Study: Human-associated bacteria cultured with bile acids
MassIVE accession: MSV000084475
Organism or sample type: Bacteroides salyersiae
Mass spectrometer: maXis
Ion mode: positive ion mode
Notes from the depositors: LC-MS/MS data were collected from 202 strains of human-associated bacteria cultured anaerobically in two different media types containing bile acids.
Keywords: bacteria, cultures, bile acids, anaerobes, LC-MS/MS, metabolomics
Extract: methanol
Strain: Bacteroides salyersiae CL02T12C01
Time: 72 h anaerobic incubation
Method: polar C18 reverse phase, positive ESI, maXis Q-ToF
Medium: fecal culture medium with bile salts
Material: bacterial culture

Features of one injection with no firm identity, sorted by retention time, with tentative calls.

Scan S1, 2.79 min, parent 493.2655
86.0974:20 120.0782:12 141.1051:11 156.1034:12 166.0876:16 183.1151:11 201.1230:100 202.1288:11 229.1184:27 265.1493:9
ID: C24H37N4O7+; most likely C24H36N4O7 as [M+H]+. No structure assigned. Class: Polypeptides.
Peak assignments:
- 86.0974: C5H12N+
- 201.1230: C9H17N2O3+
- 229.1184: C10H17N2O4+
- 265.1493: C9H21N4O5+
Ranked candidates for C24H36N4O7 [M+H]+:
- CCC(C)C(NC(=O)C(N)CC(=O)O)C(=O)NC(C(=O)NC(Cc1ccccc1)C(=O)O)C(C)C (in silico) 0.08
- CC(C)CC(NC(=O)C(N)CC(=O)O)C(=O)NC(C(=O)NC(Cc1ccccc1)C(=O)O)C(C)C (in silico) 0.03
- not listed 0.89

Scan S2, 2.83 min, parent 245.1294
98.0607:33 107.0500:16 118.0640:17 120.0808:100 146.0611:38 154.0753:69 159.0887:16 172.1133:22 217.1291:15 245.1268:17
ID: The ion is C14H17N2O2+.

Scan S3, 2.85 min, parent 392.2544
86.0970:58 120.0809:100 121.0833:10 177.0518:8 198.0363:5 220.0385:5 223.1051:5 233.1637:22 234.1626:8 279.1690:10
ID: [M+H]+ of C21H33N3O4; a weak lead is Phe-Leu-Ile, CCC(C)C(NC(=O)C(CC(C)C)NC(=O)C(N)Cc1ccccc1)C(=O)O or something close to it. Class: Polypeptides.
Peak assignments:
- 86.0970: C5H12N+
- 120.0809: C8H10N+
- 233.1637: C14H21N2O+
- 279.1690: C15H23N2O3+

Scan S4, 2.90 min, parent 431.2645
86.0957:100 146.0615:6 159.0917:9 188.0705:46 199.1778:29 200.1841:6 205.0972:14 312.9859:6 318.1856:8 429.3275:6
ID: Ion formula probably C23H35N4O4+.
Peak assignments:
- 86.0957: C5H12N+
- 159.0917: C10H11N2+
- 188.0705: C11H10NO2+
- 205.0972: C11H13N2O2+
- 318.1856: C22H24NO+

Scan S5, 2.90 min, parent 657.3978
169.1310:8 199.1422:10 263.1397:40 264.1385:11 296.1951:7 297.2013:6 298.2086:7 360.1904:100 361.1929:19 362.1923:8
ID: [M+H]+ of C34H52N6O7; a weak lead is CC(C)C(N)C(=O)NC(C(=O)NC(C(=O)N1CCCC1C(=O)N1CCCC1C(=O)NC(Cc1ccccc1)C(=O)O)C(C)C)C(C)C or something close to it. Class: Polypeptides.
Peak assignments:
- 263.1397: C14H19N2O3+
- 264.1385: C18H18NO+
- 297.2013: C12H29N2O6+
- 298.2086: C10H28N5O5+
Ranked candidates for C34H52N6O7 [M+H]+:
- CC(C)C(N)C(=O)NC(C(=O)NC(C(=O)N1CCCC1C(=O)N1CCCC1C(=O)NC(Cc1ccccc1)C(=O)O)C(C)C)C(C)C 0.67
- not listed 0.33

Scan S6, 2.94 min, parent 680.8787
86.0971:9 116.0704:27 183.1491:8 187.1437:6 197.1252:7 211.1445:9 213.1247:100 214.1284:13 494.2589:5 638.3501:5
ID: Fragments with one fitting formula: 116.0704 C5H10NO2+, 86.0971 C5H12N+.

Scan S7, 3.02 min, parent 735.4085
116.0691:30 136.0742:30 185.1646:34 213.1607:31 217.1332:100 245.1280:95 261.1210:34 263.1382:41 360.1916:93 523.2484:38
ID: [M+H]+ of C39H54N6O8; a weak lead is CC(C)CC(N)C(=O)NC(C(=O)NC(Cc1ccc(O)cc1)C(=O)N1CCCC1C(=O)NC(Cc1ccccc1)C(=O)N1CCCC1C(=O)O)C(C)C or something close to it. Class: Polypeptides.
Peak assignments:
- 136.0742: C6H8N4+•
- 185.1646: C10H21N2O+
- 213.1607: C11H21N2O2+
- 217.1332: C13H17N2O+
- 245.1280: C14H17N2O2+
- 263.1382: C14H19N2O3+
- 360.1916: C19H26N3O4+
- 523.2484: C23H35N6O8+
Ranked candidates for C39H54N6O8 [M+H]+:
- CC(C)CC(N)C(=O)NC(C(=O)NC(Cc1ccc(O)cc1)C(=O)N1CCCC1C(=O)NC(Cc1ccccc1)C(=O)N1CCCC1C(=O)O)C(C)C 0.38
- CCC(C)C(NC(=O)C(N)C(C)C)C(=O)NC(Cc1ccc(O)cc1)C(=O)N1CCCC1C(=O)NC(Cc1ccccc1)C(=O)N1CCCC1C(=O)O (in silico) 0.03
- not listed 0.59

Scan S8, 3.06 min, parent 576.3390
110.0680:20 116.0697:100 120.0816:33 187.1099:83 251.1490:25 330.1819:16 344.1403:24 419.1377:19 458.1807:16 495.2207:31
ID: Ion formula probably C29H46N5O7+. A better scan would help confirm this.
Peak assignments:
- 116.0697: C5H10NO2+
- 120.0816: C8H10N+
- 187.1099: C11H13N3+•
- 330.1819: C18H24N3O3+
Ranked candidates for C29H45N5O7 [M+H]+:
- CCC(C)C(NC(=O)C(Cc1ccccc1)NC(=O)C(CC(C)C)NC(=O)C(N)CO)C(=O)N1CCCC1C(=O)O (in silico) 0.07
- CCC(C)C(NC(=O)C(N)Cc1ccccc1)C(=O)NC(CO)C(=O)NC(C(=O)N1CCCC1C(=O)O)C(C)CC (in silico) 0.03
- not listed 0.90

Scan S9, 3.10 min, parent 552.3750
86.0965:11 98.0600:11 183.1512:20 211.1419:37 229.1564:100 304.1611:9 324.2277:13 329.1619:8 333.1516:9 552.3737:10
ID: C28H50N5O6+; most likely C28H49N5O6 as [M+H]+. No structure assigned. Class: Carboxylic acids and derivatives.
Peak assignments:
- 86.0965: C5H12N+
- 98.0600: C5H8NO+
- 211.1419: C9H17N5O+•
- 229.1564: C14H19N3+•
- 304.1611: C11H22N5O5+
- 324.2277: C17H30N3O3+
- 552.3737: precursor
Ranked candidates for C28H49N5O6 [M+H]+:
- CCC(C)C(N)C(=O)N1CCCC1C(=O)NC(C(=O)N1CCCC1C(=O)NC(C(=O)O)C(C)CC)C(C)CC (in silico) 0.20
- not listed 0.80

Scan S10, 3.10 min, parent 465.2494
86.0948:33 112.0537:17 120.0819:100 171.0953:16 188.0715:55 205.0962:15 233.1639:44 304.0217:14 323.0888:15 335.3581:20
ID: Ion formula probably C26H33N4O4+.

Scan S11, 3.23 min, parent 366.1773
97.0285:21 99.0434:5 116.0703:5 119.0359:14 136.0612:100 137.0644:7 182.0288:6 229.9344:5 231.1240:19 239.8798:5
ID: Ion formula probably C16H24N5O5+.
Peak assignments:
- 97.0285: C5H5O2+
- 99.0434: C5H7O2+
- 116.0703: C5H10NO2+
- 119.0359: C5H3N4+
Ranked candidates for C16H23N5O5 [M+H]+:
- CCCCCC(=O)OCC1OC(n2cnc3c(N)ncnc32)C(O)C1O 0.22
- CC(C)(C)CC(=O)OCC1OC(n2cnc3c(N)ncnc32)C(O)C1O 0.07
- not listed 0.71

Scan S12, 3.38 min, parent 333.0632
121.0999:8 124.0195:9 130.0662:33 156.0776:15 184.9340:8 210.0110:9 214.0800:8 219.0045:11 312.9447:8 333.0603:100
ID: Ion formula probably C12H14N4NaO4S+. Another ion of the same compound would help confirm this.

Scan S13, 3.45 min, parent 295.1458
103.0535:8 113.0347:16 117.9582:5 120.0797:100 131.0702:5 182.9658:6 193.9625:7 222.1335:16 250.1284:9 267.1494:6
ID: Ion formula probably C18H19N2O2+. A better scan would help confirm this.

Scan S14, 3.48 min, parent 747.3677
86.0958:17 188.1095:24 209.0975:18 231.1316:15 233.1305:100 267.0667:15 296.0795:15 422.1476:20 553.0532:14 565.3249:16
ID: Ion formula probably C39H51N6O9+. A better scan would help confirm this.

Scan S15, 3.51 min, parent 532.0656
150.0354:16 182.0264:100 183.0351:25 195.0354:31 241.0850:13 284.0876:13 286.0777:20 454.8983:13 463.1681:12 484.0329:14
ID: Unknown.

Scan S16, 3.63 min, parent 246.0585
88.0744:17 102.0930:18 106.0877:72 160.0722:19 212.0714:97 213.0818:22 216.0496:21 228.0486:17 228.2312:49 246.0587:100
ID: Ion formula probably C13H12NO2S+. A better scan would help confirm this.

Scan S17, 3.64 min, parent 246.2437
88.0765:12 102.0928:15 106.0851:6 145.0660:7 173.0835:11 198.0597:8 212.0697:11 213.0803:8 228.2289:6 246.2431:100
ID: Ion formula probably C14H32NO2+.

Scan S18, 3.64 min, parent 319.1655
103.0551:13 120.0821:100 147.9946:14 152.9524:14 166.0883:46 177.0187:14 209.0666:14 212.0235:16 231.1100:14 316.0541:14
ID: Fragments with one fitting formula: 103.0551 C8H7+.

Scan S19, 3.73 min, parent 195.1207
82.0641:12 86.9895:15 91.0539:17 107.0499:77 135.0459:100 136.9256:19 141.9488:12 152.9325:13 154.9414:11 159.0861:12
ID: Ion formula probably C11H16NO2+. The selected precursor is its M+1 isotope peak.

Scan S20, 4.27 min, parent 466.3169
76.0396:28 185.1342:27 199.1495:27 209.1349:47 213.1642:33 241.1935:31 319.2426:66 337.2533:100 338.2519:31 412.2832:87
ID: [M+H]+ of C26H43NO6; probably glycocholic acid, CC(CCC(=O)NCC(=O)O)C1CCC2C3C(O)CC4CC(O)CCC4(C)C3CC(O)C12C or a near isomer. Class: Steroids and steroid derivatives. A better scan would help confirm this.
Peak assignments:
- 76.0396: C2H6NO2+
- 213.1642: C16H21+
- 241.1935: C18H25+
- 319.2426: C24H31+
- 337.2533: C24H33O+
- 338.2519: C16H36NO6+
- 412.2832: C26H38NO3+
Ranked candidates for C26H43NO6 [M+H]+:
- glycocholic acid, CC(CCC(=O)NCC(=O)O)C1CCC2C3C(O)CC4CC(O)CCC4(C)C3CC(O)C12C 0.10
- CC(CCC(=O)NCC(=O)O)C1CCC2C3(O)CCC4CC(O)CCC4(C)C3CC(O)C12C 0.07
- CC(CCC(=O)NCC(=O)O)C1CCC2C3CC(O)C4C(O)CCCC4(C)C3CC(O)C12C 0.06
- glycohyocholic acid, CC(CCC(=O)NCC(=O)O)C1CCC2C3C(O)C(O)C4CC(O)CCC4(C)C3CCC12C 0.05
- CC(CCC(=O)NCC(=O)O)C1CCC2C3CC(O)C4CC(O)CCC4(C)C3CC(O)C12C 0.03
- not listed 0.69

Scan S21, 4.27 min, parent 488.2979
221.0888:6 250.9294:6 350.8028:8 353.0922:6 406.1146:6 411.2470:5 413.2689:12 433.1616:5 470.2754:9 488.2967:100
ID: Ion formula probably C26H43NNaO6+.

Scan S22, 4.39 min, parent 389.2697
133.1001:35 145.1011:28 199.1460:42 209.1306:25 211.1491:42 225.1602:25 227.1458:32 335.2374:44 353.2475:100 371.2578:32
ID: The ion is C24H37O4+.

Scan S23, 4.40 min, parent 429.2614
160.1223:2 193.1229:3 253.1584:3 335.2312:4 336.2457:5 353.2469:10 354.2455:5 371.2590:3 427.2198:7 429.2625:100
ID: The ion is C24H38NaO5+. A better scan would help confirm this.

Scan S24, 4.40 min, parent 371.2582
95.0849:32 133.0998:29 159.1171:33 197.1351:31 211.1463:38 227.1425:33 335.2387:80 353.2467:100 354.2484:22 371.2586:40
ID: C24H35O3+; most likely C24H38O5 as [M+H-2H2O]+. No structure assigned. Class: Steroids and steroid derivatives.
Peak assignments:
- 95.0849: C7H11+
- 159.1171: C12H15+
- 227.1425: C16H19O+
- 335.2387: C24H31O+
- 353.2467: C24H33O2+
- 371.2586: precursor
Ranked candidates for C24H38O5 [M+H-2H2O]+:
- CC(CCC(=O)O)C1CCC2C3C(=CC(O)C12C)C1(C)CCC(O)CC1CC3O 0.12
- CC(CCC(=O)O)C1CCC2C3C(=O)C(O)C4CC(O)CCC4(C)C3CCC12C 0.10
- CC(CCC(=O)O)C1CCC2C3C(O)C=C4CC(O)CCC4(C)C3C(O)CC12C 0.03
- not listed 0.75

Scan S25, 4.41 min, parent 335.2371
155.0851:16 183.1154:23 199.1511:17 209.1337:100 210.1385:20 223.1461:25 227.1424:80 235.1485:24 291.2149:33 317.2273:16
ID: Ion formula probably C24H31O+. A better scan would help confirm this.
Peak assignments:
- 155.0851: C12H11+
- 209.1337: C16H17+
- 227.1424: C16H19O+
- 235.1485: C18H19+
- 317.2273: C24H29+

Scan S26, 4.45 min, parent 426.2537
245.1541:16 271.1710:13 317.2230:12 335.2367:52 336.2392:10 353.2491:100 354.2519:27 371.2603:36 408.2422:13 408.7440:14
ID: Precursor loses H2O to 408.2422.

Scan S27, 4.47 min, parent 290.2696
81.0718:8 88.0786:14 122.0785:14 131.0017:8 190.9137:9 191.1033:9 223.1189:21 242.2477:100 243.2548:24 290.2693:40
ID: Ion formula probably C16H36NO3+.
Peak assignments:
- 242.2477: C15H32NO+
- 290.2693: precursor

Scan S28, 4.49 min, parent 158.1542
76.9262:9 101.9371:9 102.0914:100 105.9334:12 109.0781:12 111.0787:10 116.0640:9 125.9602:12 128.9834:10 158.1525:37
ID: C9H20NO+; most likely C9H19NO as [M+H]+. No structure assigned.
Peak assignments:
- 102.0914: C5H12NO+
- 158.1525: precursor

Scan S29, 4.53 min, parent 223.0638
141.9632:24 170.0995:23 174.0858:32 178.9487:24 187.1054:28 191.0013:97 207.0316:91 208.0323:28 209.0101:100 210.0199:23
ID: Ion formula probably C9H19S3+. A better scan would help confirm this. Much of the strong signal is not assigned to this ion.

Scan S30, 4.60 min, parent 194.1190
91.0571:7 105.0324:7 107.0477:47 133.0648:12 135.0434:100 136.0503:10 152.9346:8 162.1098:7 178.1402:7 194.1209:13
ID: The ion is C11H16NO2+. A better scan would help confirm this.
Peak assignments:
- 133.0648: C9H9O+
- 135.0434: C8H7O2+
Ranked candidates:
- (4-carboxyphenyl)methyl-trimethylazanium, C[N+](C)(C)Cc1ccc(C(=O)O)cc1 as [M]+ 0.11
- 2-phenyl-2-(trimethylazaniumyl)acetate, C[N+](C)(C)C(C(=O)[O-])c1ccccc1 as [M+H]+ 0.03
- C[N+](C)(C)CC(=O)c1ccc(O)cc1 as [M]+ (in silico) 0.03
- not listed 0.83
